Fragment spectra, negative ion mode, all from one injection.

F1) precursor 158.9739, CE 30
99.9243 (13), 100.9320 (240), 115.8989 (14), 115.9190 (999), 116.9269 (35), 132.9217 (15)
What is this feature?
Reads as inorganic or metal-containing ion. Estimated probability 0.80. It comes off at 208 s.

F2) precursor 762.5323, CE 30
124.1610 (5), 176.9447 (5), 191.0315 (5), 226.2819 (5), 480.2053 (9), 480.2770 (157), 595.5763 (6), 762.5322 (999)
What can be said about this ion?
Tentative composition C44H76NO7S-. Estimated probability 0.59. It comes off at 209 s.
Candidates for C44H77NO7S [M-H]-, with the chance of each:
  CCCCCCCCC=CCCCCCCCC(=O)OC1CCC2(C)C(CCC3C2CC(O)C2(C)C(C(C)CCC(=O)NCCS(=O)(=O)O)CCC32)C1 (0.42)
  other (0.58)
Assigned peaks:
  480.2053 C24H34NO7S-
  480.2770 C26H42NO5S-
  762.5322 precursor

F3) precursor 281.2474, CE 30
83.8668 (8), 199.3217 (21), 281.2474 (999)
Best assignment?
Composition C18H33O2-; not identified further. A better scan would help confirm this. It comes off at 210 s.

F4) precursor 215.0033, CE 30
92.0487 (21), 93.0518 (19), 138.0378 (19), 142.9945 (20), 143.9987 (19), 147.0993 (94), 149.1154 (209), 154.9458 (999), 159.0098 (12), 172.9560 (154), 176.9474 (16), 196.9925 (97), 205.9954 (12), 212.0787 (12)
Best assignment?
Candidate ion formulas, none certain: C10H9Cl2O-, score 0.58. The first would be C10H10Cl2O as [M-H]-. If C10H9Cl2O-: assigned ions: 196.9925 C10H7Cl2-, 172.9560 C7H3Cl2O-. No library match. The spectrum may be mixed. It comes off at 211 s.

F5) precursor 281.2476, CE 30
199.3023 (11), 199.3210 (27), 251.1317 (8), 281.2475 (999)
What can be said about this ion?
Tentative composition C18H33O2-. A better scan would help confirm this. It comes off at 213 s.

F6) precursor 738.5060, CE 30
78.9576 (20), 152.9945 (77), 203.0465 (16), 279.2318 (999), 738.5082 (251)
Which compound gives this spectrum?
Likely formula C41H74NO8P ([M-H]-, ion C41H73NO8P-). Estimated probability 1.00. It comes off at 214 s.
Candidates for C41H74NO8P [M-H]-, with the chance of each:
  LNAPE 18:2/N-18:2, CCCCCC=CCC=CCCCCCCCC(=O)NCCOP(=O)(O)OCC(O)COC(=O)CCCCCCCC=CCC=CCCCCC (0.30)
  other (0.70)
Assigned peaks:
  152.9945 C3H6O5P-
  279.2318 C18H31O2-
  738.5082 precursor

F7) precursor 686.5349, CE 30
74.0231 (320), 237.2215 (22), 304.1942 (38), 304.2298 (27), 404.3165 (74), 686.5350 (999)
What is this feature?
Tentative composition C42H72NO6-. It comes off at 217 s.

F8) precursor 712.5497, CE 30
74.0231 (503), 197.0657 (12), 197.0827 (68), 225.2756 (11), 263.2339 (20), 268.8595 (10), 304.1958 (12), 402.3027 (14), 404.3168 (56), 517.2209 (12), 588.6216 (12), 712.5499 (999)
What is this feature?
Tentative composition C44H74NO6-. A better scan would help confirm this. It comes off at 219 s.

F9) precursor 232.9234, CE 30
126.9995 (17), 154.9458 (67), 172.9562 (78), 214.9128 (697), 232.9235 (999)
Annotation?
Reads as inorganic or metal-containing ion. Estimated probability 0.80. It comes off at 220 s.

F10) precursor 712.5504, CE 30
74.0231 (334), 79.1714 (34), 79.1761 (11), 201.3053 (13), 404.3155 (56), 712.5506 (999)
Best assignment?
Likely formula C44H75NO6 ([M-H]-, ion C44H74NO6-). It comes off at 221 s.

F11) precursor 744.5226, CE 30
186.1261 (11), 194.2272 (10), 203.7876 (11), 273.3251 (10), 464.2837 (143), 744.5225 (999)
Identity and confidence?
Tentative composition C44H74NO6S-. Another ion of the same compound would help confirm this. It comes off at 222 s.

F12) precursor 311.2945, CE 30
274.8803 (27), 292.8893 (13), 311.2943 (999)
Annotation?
Tentative composition C20H39O2-. It comes off at 225 s.

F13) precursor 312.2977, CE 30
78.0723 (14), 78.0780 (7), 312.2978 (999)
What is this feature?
Tentative composition C20H39O2-. The selected precursor is its M+1 isotope peak. It comes off at 227 s.

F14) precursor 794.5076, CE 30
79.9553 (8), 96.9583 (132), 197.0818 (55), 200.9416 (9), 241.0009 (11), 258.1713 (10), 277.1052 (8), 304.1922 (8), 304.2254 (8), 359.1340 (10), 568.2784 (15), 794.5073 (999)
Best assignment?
Composition C40H76NO12S-; not identified further. It comes off at 229 s.

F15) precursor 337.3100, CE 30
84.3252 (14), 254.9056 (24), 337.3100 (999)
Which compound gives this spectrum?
Tentative composition C22H41O2-. A better scan would help confirm this. It comes off at 231 s.

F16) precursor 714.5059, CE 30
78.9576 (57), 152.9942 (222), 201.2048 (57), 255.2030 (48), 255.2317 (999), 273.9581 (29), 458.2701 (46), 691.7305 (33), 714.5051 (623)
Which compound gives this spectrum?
Likely formula C39H74NO8P ([M-H]-, ion C39H73NO8P-). A better scan would help confirm this. Estimated probability 0.78. It comes off at 232 s.
Candidates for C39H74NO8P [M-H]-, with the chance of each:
  CCCCC=CCC=CCCCCCCCC(=O)NCCOP(=O)(O)OCC(O)COC(=O)CCCCCCCCCCCCCCCC (0.16)
  CCCC=CCC=CCCCCCCCC(=O)NCCOP(=O)(O)OCC(O)COC(=O)CCCCCCCCCCCCCCCCC (0.13)
  LNAPE 16:0/N-18:2, CCCCCC=CCC=CCCCCCCCC(=O)NCCOP(=O)(O)OCC(O)COC(=O)CCCCCCCCCCCCCCC (0.10)
  CCCCCC=CCC=CCCCCCCCCCCCCCC(=O)NCCOP(=O)(O)OCC(O)COC(=O)CCCCCCCCC (0.04)
  CCCCCC=CCC=CCCCCCCCCCCCCCCCC(=O)NCCOP(=O)(O)OCC(O)COC(=O)CCCCCCC (0.03)
  other (0.54)
Assigned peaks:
  152.9942 C3H6O5P-
  255.2317 C16H31O2-
  714.5051 precursor

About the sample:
Organism: Homo sapiens
Mass spectrometer: Thermo Q Exactive Plus Orbitrap
Preparation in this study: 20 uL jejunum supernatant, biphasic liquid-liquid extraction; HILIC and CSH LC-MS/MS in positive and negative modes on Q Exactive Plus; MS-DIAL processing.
Material: jejunum lumen supernatant
Time: time point 17
Method: CSH, negative mode
This injection: factor: Time point 17
Data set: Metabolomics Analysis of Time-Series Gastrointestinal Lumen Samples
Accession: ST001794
